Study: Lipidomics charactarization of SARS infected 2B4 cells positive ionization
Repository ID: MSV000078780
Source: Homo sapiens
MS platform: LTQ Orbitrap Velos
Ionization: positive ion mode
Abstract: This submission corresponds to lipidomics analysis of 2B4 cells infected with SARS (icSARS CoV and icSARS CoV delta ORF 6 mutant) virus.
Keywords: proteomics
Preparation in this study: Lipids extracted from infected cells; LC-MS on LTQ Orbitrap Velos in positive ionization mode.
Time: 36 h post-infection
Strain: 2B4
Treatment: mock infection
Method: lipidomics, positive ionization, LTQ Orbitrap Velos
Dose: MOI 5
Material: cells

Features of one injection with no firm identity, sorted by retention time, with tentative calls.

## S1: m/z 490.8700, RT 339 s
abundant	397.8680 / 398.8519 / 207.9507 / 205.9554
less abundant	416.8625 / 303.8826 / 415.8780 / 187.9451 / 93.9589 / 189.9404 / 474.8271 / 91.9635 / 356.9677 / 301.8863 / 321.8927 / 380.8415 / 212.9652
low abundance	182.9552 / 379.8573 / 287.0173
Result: Reads as inorganic or metal-containing ion. Estimated probability 0.80.

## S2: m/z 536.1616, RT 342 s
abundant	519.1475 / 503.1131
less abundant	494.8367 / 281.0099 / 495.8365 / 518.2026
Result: Reads as siloxane background ion. A better scan would help confirm this. Estimated probability 0.93.

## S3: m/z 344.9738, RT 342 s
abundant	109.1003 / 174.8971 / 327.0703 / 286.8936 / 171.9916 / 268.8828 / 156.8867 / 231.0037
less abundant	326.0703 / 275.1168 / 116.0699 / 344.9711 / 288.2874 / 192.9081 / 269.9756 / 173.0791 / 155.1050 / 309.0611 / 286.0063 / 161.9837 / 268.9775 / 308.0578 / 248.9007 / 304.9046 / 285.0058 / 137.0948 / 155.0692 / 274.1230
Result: Low-mass fragments fit 137.0948 C9H13O+, 116.0699 C5H10NO2+, 109.1003 C8H13+.

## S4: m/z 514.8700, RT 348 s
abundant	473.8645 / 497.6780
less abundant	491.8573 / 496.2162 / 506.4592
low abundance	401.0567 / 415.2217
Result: Reads as inorganic or metal-containing ion. A better scan would help confirm this. Estimated probability 0.77.

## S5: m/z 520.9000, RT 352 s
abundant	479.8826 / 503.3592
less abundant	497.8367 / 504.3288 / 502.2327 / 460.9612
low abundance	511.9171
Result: Reads as inorganic or metal-containing ion. A better scan would help confirm this. Estimated probability 0.74.

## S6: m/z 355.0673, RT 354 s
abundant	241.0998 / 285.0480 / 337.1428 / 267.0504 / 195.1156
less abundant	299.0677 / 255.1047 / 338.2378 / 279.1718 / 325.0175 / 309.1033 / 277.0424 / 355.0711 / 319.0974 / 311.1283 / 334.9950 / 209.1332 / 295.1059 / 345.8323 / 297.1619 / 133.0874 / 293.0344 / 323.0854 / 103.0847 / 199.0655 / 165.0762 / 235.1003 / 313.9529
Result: Reads as siloxane background ion. A better scan would help confirm this. Estimated probability 0.93.

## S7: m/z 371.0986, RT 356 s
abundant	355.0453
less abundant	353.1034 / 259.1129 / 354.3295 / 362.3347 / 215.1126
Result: Reads as siloxane background ion. A better scan would help confirm this. Estimated probability 0.93.

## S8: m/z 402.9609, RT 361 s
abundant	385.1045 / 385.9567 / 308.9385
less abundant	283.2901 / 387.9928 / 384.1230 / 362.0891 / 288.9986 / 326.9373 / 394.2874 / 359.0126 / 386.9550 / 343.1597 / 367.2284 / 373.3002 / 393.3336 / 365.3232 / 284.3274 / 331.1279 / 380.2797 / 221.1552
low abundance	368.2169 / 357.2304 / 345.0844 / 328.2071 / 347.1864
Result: Reads as inorganic or metal-containing ion. A better scan would help confirm this. Estimated probability 0.78.

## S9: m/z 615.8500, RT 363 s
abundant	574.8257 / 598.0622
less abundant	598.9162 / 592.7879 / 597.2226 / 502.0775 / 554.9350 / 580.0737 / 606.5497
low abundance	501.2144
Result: Reads as inorganic or metal-containing ion. A better scan would help confirm this. Estimated probability 0.56.

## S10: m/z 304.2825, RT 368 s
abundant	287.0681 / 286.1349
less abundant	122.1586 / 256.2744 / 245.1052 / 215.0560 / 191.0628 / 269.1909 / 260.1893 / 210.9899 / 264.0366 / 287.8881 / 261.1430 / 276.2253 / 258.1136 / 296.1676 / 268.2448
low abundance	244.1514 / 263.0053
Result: Ion formula probably C17H38NO3+. A better scan would help confirm this. Much of the strong signal is not assigned to this ion.

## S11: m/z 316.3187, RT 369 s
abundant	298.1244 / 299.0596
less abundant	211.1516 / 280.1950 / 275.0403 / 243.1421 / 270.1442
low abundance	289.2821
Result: Ion formula probably C19H42NO2+. Much of the strong signal is not assigned to this ion.

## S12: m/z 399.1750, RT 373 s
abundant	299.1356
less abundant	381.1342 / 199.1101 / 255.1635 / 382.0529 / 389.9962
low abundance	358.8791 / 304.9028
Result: Ion formula probably C21H28NaO6+. Another ion of the same compound would help confirm this. Much of the strong signal is not assigned to this ion.

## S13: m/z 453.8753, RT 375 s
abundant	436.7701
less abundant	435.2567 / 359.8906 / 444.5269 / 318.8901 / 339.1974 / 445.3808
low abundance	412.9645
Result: Reads as inorganic or metal-containing ion. A better scan would help confirm this. Estimated probability 0.78.

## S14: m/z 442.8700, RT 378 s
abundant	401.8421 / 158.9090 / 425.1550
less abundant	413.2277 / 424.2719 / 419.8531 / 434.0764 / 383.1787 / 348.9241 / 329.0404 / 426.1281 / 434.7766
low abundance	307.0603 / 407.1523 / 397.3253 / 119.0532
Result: Reads as inorganic or metal-containing ion. A better scan would help confirm this. Estimated probability 0.78.

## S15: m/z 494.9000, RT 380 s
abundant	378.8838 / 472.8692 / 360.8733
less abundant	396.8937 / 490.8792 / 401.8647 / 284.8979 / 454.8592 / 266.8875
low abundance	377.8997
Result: Reads as inorganic or metal-containing ion. Estimated probability 0.80.

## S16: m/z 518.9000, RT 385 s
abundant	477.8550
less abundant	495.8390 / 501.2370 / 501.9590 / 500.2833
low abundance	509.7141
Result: Reads as inorganic or metal-containing ion. A better scan would help confirm this. Estimated probability 0.78.

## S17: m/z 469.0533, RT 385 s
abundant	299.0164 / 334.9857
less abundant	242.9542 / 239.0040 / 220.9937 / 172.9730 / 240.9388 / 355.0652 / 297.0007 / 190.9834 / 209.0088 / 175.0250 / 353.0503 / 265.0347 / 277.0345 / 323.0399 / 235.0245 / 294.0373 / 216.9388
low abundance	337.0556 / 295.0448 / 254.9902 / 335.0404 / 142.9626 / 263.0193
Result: Reads as metal adduct ion. Estimated probability 0.51.

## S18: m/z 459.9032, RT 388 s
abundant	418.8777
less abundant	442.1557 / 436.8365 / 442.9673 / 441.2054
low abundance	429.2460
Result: Reads as inorganic or metal-containing ion. A better scan would help confirm this. Estimated probability 0.78.

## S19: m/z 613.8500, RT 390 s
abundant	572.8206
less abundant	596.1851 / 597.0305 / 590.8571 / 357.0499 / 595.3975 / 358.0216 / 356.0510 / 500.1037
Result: Reads as inorganic or metal-containing ion. A better scan would help confirm this. Estimated probability 0.76.
